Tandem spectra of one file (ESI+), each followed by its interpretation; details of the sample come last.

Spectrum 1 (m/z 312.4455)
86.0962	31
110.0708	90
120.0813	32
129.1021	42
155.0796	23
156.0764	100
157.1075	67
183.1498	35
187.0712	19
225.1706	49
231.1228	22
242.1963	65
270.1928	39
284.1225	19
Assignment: By mass alone: 110.0708 C5H8N3+, 86.0962 C5H12N+. Possible markers: 110.0708 (histidine immonium), 86.0962 (leucine or isoleucine immonium). It comes off at 209 s.

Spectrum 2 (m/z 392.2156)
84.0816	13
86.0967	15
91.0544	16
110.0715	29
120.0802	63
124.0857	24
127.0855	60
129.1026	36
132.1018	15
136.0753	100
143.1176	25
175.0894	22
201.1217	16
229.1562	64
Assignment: Ion formula probably C20H30N3O5+. A better scan would help confirm this. (p = 0.75). It comes off at 195 s.
Peak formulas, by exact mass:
229.1562 C14H19N3+•
143.1176 C7H15N2O+
136.0753 C8H10NO+
132.1018 C6H14NO2+
129.1026 C6H13N2O+
127.0855 C6H11N2O+
124.0857 C6H10N3+
120.0802 C8H10N+
110.0715 C5H8N3+
91.0544 C7H7+
86.0967 C5H12N+
Chance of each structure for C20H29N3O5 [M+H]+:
0.15 Tyr-Pro-Ile, CCC(C)C(NC(=O)C1CCCN1C(=O)C(N)Cc1ccc(O)cc1)C(=O)O
0.08 Tyr-Pro-Leu, CC(C)CC(NC(=O)C1CCCN1C(=O)C(N)Cc1ccc(O)cc1)C(=O)O
0.77 other

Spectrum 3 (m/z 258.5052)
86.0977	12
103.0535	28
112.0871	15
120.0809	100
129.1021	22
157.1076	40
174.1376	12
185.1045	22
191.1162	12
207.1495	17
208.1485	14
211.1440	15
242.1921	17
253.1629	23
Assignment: Unknown. It comes off at 207 s.

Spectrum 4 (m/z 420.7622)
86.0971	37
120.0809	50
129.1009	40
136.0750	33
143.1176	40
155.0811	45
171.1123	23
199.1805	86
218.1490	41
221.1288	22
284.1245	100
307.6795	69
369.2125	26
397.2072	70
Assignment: By mass alone: 171.1123 C8H15N2O2+, 155.0811 C7H11N2O2+, 143.1176 C7H15N2O+, 136.0750 C8H10NO+, 120.0809 C8H10N+. Possible markers: 136.0750 (tyrosine immonium), 120.0809 (phenylalanine immonium). It comes off at 196 s.

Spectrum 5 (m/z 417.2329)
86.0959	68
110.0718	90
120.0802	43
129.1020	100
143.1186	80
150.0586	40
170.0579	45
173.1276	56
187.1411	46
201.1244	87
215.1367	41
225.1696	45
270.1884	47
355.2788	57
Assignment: By mass alone: 129.1020 C6H13N2O+, 120.0802 C8H10N+, 86.0959 C5H12N+. Possible markers: 120.0802 (phenylalanine immonium), 86.0959 (leucine or isoleucine immonium). It comes off at 194 s.

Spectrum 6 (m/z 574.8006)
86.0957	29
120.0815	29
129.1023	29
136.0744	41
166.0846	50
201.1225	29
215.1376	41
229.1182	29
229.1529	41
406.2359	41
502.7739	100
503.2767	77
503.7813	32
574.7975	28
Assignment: By mass alone: 129.1023 C6H13N2O+, 86.0957 C5H12N+. Possible markers: 86.0957 (leucine or isoleucine immonium). It comes off at 215 s.

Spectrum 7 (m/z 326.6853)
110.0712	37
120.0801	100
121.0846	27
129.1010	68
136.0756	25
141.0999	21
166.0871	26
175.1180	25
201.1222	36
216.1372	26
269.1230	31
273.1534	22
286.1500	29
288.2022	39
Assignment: By mass alone: 120.0801 C8H10N+, 110.0712 C5H8N3+. Possible markers: 120.0801 (phenylalanine immonium), 110.0712 (histidine immonium). It comes off at 203 s.

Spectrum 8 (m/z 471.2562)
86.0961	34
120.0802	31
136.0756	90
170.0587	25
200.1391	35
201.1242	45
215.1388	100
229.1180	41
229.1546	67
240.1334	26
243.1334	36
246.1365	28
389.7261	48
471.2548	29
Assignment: By mass alone: 136.0756 C8H10NO+, 120.0802 C8H10N+, 86.0961 C5H12N+. Possible markers: 136.0756 (tyrosine immonium), 120.0802 (phenylalanine immonium), 86.0961 (leucine or isoleucine immonium). It comes off at 213 s.

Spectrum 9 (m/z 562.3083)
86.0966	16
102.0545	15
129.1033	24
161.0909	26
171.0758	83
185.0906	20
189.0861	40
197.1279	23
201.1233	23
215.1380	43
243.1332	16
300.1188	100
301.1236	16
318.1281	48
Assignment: Likely formula C24H43N5O10 ([M+H]+, ion C24H44N5O10+). (p = 0.71). It comes off at 213 s.
Peak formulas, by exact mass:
318.1281 C12H20N3O7+
300.1188 C12H18N3O6+
243.1332 C11H19N2O4+
215.1380 C10H19N2O3+
201.1233 C9H17N2O3+
197.1279 C10H17N2O2+
189.0861 C7H13N2O4+
185.0906 C6H11N5O2+•
171.0758 C7H11N2O3+
161.0909 C6H13N2O3+
102.0545 C4H8NO2+
86.0966 C5H12N+

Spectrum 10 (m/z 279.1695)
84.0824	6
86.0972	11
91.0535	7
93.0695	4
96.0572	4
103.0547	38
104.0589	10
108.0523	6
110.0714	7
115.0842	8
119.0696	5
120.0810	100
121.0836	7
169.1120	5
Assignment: [M+H]+ of C15H22N2O3; a weak lead is 2-[[(2S)-2-amino-3-phenylpropanoyl]amino]hexanoic acid, CCCCC(NC(=O)C(N)Cc1ccccc1)C(=O)O or something close to it. Likely class: Carboxylic acids and derivatives. (p = 0.52). It comes off at 202 s.
Peak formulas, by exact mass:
120.0810 C8H10N+
119.0696 C5H11O3+
103.0547 C8H7+
91.0535 C7H7+

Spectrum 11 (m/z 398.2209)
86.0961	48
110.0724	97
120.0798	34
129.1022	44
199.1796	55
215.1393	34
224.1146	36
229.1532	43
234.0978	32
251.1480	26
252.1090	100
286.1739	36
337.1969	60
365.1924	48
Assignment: By mass alone: 129.1022 C6H13N2O+, 86.0961 C5H12N+. Possible markers: 86.0961 (leucine or isoleucine immonium). It comes off at 199 s.

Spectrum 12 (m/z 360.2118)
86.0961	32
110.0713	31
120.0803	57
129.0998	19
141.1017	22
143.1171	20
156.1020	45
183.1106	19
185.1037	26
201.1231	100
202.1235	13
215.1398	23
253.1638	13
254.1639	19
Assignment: Ion formula probably C16H30N3O6+. (p = 0.57). It comes off at 212 s.
Peak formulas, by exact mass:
253.1638 C11H25O6+
201.1231 C9H17N2O3+
156.1020 C8H14NO2+
143.1171 C7H15N2O+
141.1017 C7H13N2O+
120.0803 C8H10N+
110.0713 C5H8N3+
86.0961 C5H12N+
Chance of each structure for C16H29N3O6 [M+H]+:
0.10 Asp-Ile-Leu, CCC(C)C(NC(=O)C(N)CC(=O)O)C(=O)NC(CC(C)C)C(=O)O
0.07 Glu-Val-Leu, CC(C)CC(NC(=O)C(NC(=O)C(N)CCC(=O)O)C(C)C)C(=O)O
0.07 Asp-Leu-Leu, CC(C)CC(NC(=O)C(CC(C)C)NC(=O)C(N)CC(=O)O)C(=O)O
0.07 Leu-Asp-Leu, CC(C)CC(N)C(=O)NC(CC(=O)O)C(=O)NC(CC(C)C)C(=O)O
0.04 Asp-Ile-Ile, CCC(C)C(NC(=O)C(NC(=O)C(N)CC(=O)O)C(C)CC)C(=O)O
0.65 other

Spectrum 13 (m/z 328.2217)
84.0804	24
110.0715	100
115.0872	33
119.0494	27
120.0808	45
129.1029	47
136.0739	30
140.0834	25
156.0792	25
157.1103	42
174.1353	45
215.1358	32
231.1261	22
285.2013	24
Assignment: [M+H]+ of C16H29N3O4; a weak lead is Ile-Pro-Val, CCC(C)C(N)C(=O)N1CCCC1C(=O)NC(C(=O)O)C(C)C or something close to it. A better scan would help confirm this. (p = 0.52). It comes off at 191 s.
Peak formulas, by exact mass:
129.1029 C6H13N2O+
120.0808 C8H10N+
119.0494 C8H7O+
115.0872 C5H11N2O+
110.0715 C5H8N3+
84.0804 C5H10N+
Chance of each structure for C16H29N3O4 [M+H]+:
0.25 Ile-Pro-Val, CCC(C)C(N)C(=O)N1CCCC1C(=O)NC(C(=O)O)C(C)C
0.11 Leu-Pro-Val, CC(C)CC(N)C(=O)N1CCCC1C(=O)NC(C(=O)O)C(C)C
0.64 other

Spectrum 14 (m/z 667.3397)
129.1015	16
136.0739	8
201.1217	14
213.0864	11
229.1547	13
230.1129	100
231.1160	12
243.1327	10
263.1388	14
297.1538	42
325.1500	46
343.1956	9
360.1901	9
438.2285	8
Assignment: By mass alone: 129.1015 C6H13N2O+. It comes off at 194 s.

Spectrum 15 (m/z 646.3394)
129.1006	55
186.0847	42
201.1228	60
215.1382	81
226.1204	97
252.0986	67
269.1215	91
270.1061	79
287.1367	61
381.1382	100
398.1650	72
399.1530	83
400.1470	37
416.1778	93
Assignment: Unassigned. It comes off at 190 s.

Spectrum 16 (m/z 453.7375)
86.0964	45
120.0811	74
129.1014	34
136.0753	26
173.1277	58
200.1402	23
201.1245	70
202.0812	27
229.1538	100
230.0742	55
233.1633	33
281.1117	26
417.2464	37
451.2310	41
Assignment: By mass alone: 173.1277 C8H17N2O2+, 136.0753 C8H10NO+, 129.1014 C6H13N2O+, 86.0964 C5H12N+. Possible markers: 136.0753 (tyrosine immonium), 86.0964 (leucine or isoleucine immonium). It comes off at 217 s.

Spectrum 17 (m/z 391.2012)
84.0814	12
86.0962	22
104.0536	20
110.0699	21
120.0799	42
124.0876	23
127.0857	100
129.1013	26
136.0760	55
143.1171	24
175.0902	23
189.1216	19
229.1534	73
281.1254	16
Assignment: By mass alone: 143.1171 C7H15N2O+, 86.0962 C5H12N+. Possible markers: 86.0962 (leucine or isoleucine immonium). It comes off at 198 s.

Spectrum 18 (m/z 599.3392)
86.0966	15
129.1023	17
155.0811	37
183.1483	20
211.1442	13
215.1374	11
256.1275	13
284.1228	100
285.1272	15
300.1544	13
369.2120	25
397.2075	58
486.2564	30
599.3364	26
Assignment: Likely formula C27H46N6O9 ([M+H]+, ion C27H47N6O9+). (p = 0.81). It comes off at 198 s.
Peak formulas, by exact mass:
599.3364 C27H47N6O9+ (precursor)
397.2075 C18H29N4O6+
300.1544 C13H22N3O5+
284.1228 C12H18N3O5+
256.1275 C9H16N6O3+•
211.1442 C11H19N2O2+
183.1483 C10H19N2O+
155.0811 C7H11N2O2+
129.1023 C6H13N2O+
86.0966 C5H12N+

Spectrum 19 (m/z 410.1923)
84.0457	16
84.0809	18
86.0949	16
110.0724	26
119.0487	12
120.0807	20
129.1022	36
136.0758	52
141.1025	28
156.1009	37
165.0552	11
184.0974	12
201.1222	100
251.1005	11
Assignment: Likely formula C19H27N3O7 ([M+H]+, ion C19H28N3O7+). Likely class: Polypeptides. (p = 0.90). It comes off at 191 s.
Peak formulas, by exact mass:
201.1222 C9H17N2O3+
184.0974 C9H14NO3+
165.0552 C9H9O3+
156.1009 C8H14NO2+
141.1025 C7H13N2O+
136.0758 C8H10NO+
129.1022 C6H13N2O+
120.0807 C8H10N+
119.0487 C8H7O+
84.0809 C5H10N+
Chance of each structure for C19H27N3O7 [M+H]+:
0.30 Asp-Leu-Tyr, CC(C)CC(NC(=O)C(N)CC(=O)O)C(=O)NC(Cc1ccc(O)cc1)C(=O)O
0.07 Asp-Ile-Tyr, CCC(C)C(NC(=O)C(N)CC(=O)O)C(=O)NC(Cc1ccc(O)cc1)C(=O)O
0.63 other

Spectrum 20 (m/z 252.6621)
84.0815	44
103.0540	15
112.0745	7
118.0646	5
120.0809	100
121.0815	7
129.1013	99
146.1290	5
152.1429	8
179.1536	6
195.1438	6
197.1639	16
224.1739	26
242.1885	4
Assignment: No annotation. It comes off at 215 s.

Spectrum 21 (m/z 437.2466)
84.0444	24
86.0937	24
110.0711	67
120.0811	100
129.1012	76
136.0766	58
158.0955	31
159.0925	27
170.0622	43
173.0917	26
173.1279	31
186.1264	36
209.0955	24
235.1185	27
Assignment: By mass alone: 173.1279 C8H17N2O2+, 173.0917 C7H13N2O3+, 158.0955 C11H12N+, 110.0711 C5H8N3+, 84.0444 C4H6NO+. Possible markers: 110.0711 (histidine immonium), 84.0444 (glutamate or glutamine fragment). It comes off at 193 s.

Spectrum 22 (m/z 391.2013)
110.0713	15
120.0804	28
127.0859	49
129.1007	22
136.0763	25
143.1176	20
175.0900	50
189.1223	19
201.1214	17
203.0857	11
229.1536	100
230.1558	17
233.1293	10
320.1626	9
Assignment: By mass alone: 143.1176 C7H15N2O+, 127.0859 C6H11N2O+, 120.0804 C8H10N+, 110.0713 C5H8N3+. Possible markers: 120.0804 (phenylalanine immonium), 110.0713 (histidine immonium). It comes off at 197 s.

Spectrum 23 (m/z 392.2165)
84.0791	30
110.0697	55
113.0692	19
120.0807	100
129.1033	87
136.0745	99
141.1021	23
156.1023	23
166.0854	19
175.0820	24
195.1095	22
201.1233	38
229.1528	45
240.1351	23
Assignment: Ion formula probably C20H30N3O5+. A better scan would help confirm this. (p = 0.71). It comes off at 203 s.
Peak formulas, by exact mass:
240.1351 C13H20O4+•
201.1233 C9H17N2O3+
166.0854 C9H12NO2+
156.1023 C8H14NO2+
141.1021 C7H13N2O+
136.0745 C8H10NO+
120.0807 C8H10N+

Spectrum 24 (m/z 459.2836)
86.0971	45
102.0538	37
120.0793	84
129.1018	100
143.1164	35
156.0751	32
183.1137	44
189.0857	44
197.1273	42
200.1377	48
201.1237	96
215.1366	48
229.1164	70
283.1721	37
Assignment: By mass alone: 129.1018 C6H13N2O+. It comes off at 206 s.

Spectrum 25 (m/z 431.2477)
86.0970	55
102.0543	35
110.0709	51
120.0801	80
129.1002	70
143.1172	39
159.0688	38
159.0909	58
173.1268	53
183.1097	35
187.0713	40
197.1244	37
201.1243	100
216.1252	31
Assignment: By mass alone: 159.0909 C10H11N2+, 143.1172 C7H15N2O+, 120.0801 C8H10N+, 110.0709 C5H8N3+, 102.0543 C4H8NO2+. Possible markers: 159.0909 (tryptophan immonium), 120.0801 (phenylalanine immonium), 110.0709 (histidine immonium). It comes off at 211 s.

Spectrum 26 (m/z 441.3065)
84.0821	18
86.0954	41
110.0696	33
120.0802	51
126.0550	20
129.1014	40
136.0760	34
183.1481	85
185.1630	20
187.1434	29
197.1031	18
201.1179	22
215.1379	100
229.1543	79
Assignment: Likely formula C22H40N4O5 ([M+H]+, ion C22H41N4O5+). A better scan would help confirm this. (p = 0.88). It comes off at 217 s.
Peak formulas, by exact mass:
229.1543 C11H21N2O3+
215.1379 C10H19N2O3+
197.1031 C8H13N4O2+
187.1434 C9H19N2O2+
183.1481 C10H19N2O+
136.0760 C8H10NO+
129.1014 C6H13N2O+
126.0550 C6H8NO2+
120.0802 C8H10N+
86.0954 C5H12N+

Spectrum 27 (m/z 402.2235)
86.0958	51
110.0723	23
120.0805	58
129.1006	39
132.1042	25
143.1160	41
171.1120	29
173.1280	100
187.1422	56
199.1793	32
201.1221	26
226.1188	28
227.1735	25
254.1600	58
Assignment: By mass alone: 173.1280 C8H17N2O2+, 171.1120 C8H15N2O2+, 120.0805 C8H10N+, 86.0958 C5H12N+. Possible markers: 120.0805 (phenylalanine immonium), 86.0958 (leucine or isoleucine immonium). Candidate ion formulas, none certain: C19H28N7O3+ (92% of fragment height). It comes off at 214 s.

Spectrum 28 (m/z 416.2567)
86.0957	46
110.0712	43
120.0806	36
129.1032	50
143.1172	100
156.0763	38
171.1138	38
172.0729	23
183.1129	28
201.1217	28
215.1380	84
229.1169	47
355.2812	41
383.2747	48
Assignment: By mass alone: 156.0763 C6H10N3O2+, 143.1172 C7H15N2O+, 120.0806 C8H10N+, 110.0712 C5H8N3+, 86.0957 C5H12N+. Possible markers: 120.0806 (phenylalanine immonium), 110.0712 (histidine immonium), 86.0957 (leucine or isoleucine immonium). It comes off at 200 s.

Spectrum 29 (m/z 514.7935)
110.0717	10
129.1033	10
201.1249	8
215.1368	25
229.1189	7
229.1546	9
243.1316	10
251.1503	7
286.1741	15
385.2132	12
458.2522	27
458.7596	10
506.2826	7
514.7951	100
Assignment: Not annotated. It comes off at 208 s.

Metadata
Source: Homo sapiens
MS platform: maXis
This injection: extract: ethyl acetate and methanol; clinical group: cystic fibrosis; method: Bruker maXis Impact II, C18 reversed-phase LC-MS/MS; material: sputum
Project: Longitudinal CF Sputum Samples
